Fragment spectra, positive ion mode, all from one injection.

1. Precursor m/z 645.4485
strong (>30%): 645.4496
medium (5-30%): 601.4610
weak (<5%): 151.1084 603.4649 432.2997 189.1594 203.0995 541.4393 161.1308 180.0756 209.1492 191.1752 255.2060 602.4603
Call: Best ion formula, uncertain: C40H62NaO5+. This ion alone may not settle the call. Confidence 0.82. tR 606 s.
Fragment ions: 645.4496 = C40H62NaO5+ precursor | 601.4610 = C39H62NaO3+ loss of CO2 | 151.1084 = C8H16NaO+

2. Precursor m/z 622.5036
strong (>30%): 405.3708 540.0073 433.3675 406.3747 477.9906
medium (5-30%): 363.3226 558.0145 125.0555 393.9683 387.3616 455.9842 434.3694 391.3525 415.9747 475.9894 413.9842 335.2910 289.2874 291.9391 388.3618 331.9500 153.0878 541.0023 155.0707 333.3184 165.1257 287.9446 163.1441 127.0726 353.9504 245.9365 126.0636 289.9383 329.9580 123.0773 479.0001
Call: Best ion formula, uncertain: C37H68NO6+. This scan alone may not settle the call. tR 592 s.

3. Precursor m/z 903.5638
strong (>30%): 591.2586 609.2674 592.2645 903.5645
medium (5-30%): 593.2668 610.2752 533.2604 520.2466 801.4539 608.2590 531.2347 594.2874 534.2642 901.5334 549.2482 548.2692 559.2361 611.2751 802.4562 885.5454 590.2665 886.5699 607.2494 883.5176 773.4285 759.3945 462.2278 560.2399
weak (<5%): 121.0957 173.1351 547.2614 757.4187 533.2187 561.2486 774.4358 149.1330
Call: C55H75N4O7+; most likely C55H74N4O7 as [M+H]+. No structure assigned. Confidence 0.83. tR 602 s.
Fragment ions: 903.5645 = C55H75N4O7+ precursor | 801.4539 = C49H61N4O6+ | 774.4358 = C49H60NO7+ | 773.4285 = C47H57N4O6+ | 757.4187 = C48H57N2O6+ | 611.2751 = C36H39N2O7+ | 610.2752 = C35H38N4O6+• | 609.2674 = C35H37N4O6+ | 594.2874 = C37H40NO6+ | 591.2586 = C35H35N4O5+ | 590.2665 = C36H36N3O5+ | 561.2486 = C34H33N4O4+ | 559.2361 = C34H31N4O4+ | 549.2482 = C33H33N4O4+ | 547.2614 = C35H35N2O4+ | 534.2642 = C35H36NO4+ | 533.2187 = C32H29N4O4+ | 531.2347 = C32H35O7+ | 520.2466 = C34H34NO4+ | 462.2278 = C28H32NO5+ | 149.1330 = C11H17+

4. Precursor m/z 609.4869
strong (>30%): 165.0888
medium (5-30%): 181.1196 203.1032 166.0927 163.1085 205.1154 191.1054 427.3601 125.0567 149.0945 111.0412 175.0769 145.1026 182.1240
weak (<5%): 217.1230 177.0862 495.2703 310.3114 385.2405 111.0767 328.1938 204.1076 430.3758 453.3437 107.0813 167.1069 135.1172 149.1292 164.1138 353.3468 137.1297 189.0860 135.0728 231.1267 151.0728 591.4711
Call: Best ion formula, uncertain: C40H65O4+. This scan alone may not settle the call. Much of the strong signal is not assigned to this ion. tR 577 s.

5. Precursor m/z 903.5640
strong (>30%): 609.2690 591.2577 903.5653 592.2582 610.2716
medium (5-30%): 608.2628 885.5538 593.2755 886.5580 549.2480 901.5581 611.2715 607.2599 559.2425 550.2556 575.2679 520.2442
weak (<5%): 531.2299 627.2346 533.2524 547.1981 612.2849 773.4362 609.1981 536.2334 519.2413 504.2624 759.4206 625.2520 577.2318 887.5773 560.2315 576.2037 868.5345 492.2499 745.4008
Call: C55H75N4O7+; most likely C55H74N4O7 as [M+H]+. No structure assigned. Likely class: Tetrapyrroles and derivatives. Confidence 0.85. tR 604 s.
Fragment ions: 886.5580 = C55H74N4O6+• | 885.5538 = C55H73N4O6+ loss of H2O | 609.2690 = C35H37N4O6+ | 608.2628 = C37H38NO7+ | 593.2755 = C35H37N4O5+ | 591.2577 = C35H35N4O5+ | 559.2425 = C32H35N2O7+ | 549.2480 = C33H33N4O4+ | 531.2299 = C34H31N2O4+ | 520.2442 = C29H34N3O6+

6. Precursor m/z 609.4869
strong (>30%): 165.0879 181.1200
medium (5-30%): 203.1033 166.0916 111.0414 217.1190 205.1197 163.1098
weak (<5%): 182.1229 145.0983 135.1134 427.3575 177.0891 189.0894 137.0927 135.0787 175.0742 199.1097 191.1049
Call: Best ion formula, uncertain: C40H65O4+. This scan alone may not settle the call. Much of the strong signal is not assigned to this ion. tR 576 s.

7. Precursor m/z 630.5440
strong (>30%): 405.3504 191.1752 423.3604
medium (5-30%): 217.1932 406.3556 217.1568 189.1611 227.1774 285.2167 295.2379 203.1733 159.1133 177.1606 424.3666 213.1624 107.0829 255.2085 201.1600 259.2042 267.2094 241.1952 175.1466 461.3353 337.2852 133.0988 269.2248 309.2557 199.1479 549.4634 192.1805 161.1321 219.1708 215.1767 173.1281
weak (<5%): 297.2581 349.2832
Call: Best ion formula, uncertain: C40H72NO4+. This scan alone may not settle the call. Much of the strong signal is not assigned to this ion. tR 610 s.

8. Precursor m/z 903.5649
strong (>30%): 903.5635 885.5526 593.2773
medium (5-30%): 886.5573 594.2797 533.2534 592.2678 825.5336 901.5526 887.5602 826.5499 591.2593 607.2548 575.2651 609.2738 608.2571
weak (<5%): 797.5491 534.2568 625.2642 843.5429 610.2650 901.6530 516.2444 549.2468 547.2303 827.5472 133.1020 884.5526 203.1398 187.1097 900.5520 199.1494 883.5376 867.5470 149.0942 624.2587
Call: C55H75N4O7+; most likely C55H74N4O7 as [M+H]+. No structure assigned. Likely class: Tetrapyrroles and derivatives. Confidence 0.77. tR 572 s.
Fragment ions: 903.5635 = C55H75N4O7+ precursor | 885.5526 = C55H73N4O6+ loss of H2O | 843.5429 = C53H71N4O5+ loss of C2H4O2 | 827.5472 = C53H71N4O4+ loss of C2H4O3 | 826.5499 = C54H72N3O4+ loss of CH3NO3 | 825.5336 = C53H69N4O4+ loss of C2H6O3 | 625.2642 = C35H37N4O7+ | 609.2738 = C37H39NO7+• | 607.2548 = C35H35N4O6+ | 593.2773 = C35H37N4O5+ | 592.2678 = C37H38NO6+ | 591.2593 = C35H35N4O5+ | 575.2651 = C35H35N4O4+ | 203.1398 = C9H19N2O3+

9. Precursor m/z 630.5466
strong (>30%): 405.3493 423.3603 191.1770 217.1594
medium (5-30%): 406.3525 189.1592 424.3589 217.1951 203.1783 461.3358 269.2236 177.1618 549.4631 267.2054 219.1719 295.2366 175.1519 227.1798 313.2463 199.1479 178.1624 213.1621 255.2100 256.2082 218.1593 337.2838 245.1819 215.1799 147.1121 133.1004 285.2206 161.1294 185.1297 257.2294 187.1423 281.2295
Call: Best ion formula, uncertain: C40H72NO4+. This scan alone may not settle the call. Much of the strong signal is not assigned to this ion. tR 609 s.

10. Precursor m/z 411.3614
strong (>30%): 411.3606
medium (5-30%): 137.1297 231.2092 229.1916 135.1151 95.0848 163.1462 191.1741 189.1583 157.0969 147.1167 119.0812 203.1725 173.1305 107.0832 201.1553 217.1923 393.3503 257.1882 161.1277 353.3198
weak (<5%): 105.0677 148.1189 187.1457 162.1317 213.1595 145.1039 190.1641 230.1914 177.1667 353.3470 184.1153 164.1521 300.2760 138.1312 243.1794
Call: Ion formula C29H47O+; adduct and structure open. tR 584 s.

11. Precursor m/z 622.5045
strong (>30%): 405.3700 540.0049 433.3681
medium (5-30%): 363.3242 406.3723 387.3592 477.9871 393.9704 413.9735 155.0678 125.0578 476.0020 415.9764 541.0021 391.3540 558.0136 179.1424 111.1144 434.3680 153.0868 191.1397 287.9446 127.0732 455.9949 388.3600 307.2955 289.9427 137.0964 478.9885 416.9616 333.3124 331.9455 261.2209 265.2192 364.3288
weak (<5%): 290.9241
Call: Best ion formula, uncertain: C37H68NO6+. This scan alone may not settle the call. tR 595 s.

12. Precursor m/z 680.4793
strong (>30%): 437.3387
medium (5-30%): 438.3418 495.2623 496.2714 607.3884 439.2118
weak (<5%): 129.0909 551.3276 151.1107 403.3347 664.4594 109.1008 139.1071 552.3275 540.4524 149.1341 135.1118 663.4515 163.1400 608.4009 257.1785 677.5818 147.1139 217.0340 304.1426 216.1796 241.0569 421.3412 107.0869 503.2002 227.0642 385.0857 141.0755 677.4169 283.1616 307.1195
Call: Best ion formula, uncertain: C42H67NO4P+. This scan alone may not settle the call. tR 622 s.

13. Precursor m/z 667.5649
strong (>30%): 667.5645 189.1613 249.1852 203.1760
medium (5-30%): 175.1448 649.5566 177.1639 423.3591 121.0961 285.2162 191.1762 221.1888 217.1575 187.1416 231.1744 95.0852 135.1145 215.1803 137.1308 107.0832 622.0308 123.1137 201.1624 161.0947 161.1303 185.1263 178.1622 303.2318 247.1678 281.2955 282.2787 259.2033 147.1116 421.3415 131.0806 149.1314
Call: Best ion formula, uncertain: C44H75O4+. tR 625 s.

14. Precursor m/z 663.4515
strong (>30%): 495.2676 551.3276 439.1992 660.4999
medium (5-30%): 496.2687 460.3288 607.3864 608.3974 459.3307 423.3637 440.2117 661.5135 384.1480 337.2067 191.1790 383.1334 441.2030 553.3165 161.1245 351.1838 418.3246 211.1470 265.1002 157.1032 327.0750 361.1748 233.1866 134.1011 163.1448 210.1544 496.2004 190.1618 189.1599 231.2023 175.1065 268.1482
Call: [M+H]+ of C42H63O4P; probably Tris(2,4-di-tert-butylphenyl)phosphate, CC(C)(C)c1ccc(OP(=O)(Oc2ccc(C(C)(C)C)cc2C(C)(C)C)Oc2ccc(C(C)(C)C)cc2C(C)(C)C)c(C(C)(C)C)c1 or a near isomer. Likely class: Organic phosphoric acids and derivatives. Confidence 0.75. tR 621 s.
Fragment ions: 608.3974 = C38H57O4P+• | 551.3276 = C34H48O4P+ | 495.2676 = C30H40O4P+ | 440.2117 = C26H33O4P+• | 423.3637 = C30H47O+ | 384.1480 = C22H25O4P+• | 265.1002 = C21H13+ | 211.1470 = C16H19+ | 191.1790 = C14H23+
Chance of each structure for C42H63O4P [M+H]+: 43% Tris(2,4-di-tert-butylphenyl)phosphate, CC(C)(C)c1ccc(OP(=O)(Oc2ccc(C(C)(C)C)cc2C(C)(C)C)Oc2ccc(C(C)(C)C)cc2C(C)(C)C)c(C(C)(C)C)c1 | 5% tris(2,6-ditert-butylphenyl) phosphate, CC(C)(C)c1cccc(C(C)(C)C)c1OP(=O)(Oc1c(C(C)(C)C)cccc1C(C)(C)C)Oc1c(C(C)(C)C)cccc1C(C)(C)C | 52% none of these

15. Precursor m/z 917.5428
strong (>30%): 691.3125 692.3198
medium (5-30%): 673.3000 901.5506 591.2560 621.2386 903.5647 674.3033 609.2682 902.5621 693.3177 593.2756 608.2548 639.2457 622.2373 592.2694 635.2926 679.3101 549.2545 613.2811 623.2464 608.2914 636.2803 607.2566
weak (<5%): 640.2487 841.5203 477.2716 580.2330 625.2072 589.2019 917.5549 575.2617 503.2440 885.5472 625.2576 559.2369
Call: C55H73N4O8+; most likely C55H72N4O8 as [M+H]+. No structure assigned. This scan alone may not settle the call. Confidence 0.73. tR 613 s.
Fragment ions: 692.3198 = C42H46NO8+ | 691.3125 = C40H43N4O7+ | 679.3101 = C39H43N4O7+ | 673.3000 = C40H41N4O6+ | 639.2457 = C35H35N4O8+ | 623.2464 = C35H35N4O7+ | 609.2682 = C35H37N4O6+ | 607.2566 = C35H35N4O6+ | 593.2756 = C35H37N4O5+ | 592.2694 = C37H38NO6+ | 591.2560 = C32H37N3O8+• | 580.2330 = C35H34NO7+ | 477.2716 = C24H37N4O6+

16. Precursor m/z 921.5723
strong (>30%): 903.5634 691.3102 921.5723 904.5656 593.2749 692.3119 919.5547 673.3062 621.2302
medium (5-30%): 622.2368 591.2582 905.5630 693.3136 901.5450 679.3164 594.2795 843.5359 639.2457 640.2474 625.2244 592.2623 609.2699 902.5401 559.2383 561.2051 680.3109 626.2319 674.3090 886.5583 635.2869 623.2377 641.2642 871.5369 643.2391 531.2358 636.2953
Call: Best ion formula, uncertain: C55H77N4O8+. Confidence 0.57. tR 612 s.
Fragment ions: 921.5723 = C55H77N4O8+ precursor | 904.5656 = C55H76N4O7+• | 903.5634 = C55H75N4O7+ loss of H2O | 886.5583 = C55H74N4O6+• | 871.5369 = C54H71N4O6+ loss of CH6O2 | 843.5359 = C50H73N3O8+• | 691.3102 = C42H45NO8+• | 680.3109 = C40H44N2O8+• | 679.3164 = C41H45NO8+• | 639.2457 = C35H35N4O8+ | 636.2953 = C39H42NO7+ | 635.2869 = C37H39N4O6+ | 609.2699 = C35H37N4O6+ | 593.2749 = C35H37N4O5+ | 592.2623 = C32H38N3O8+ | 591.2582 = C35H35N4O5+

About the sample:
Organism or sample type: Atta texana
Mass spectrometer: maXis
Extract: dichloromethane-methanol (2:1)
Method: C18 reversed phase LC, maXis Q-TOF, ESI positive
Setting: fungus garden layer D
Material: fungus garden
Dataset: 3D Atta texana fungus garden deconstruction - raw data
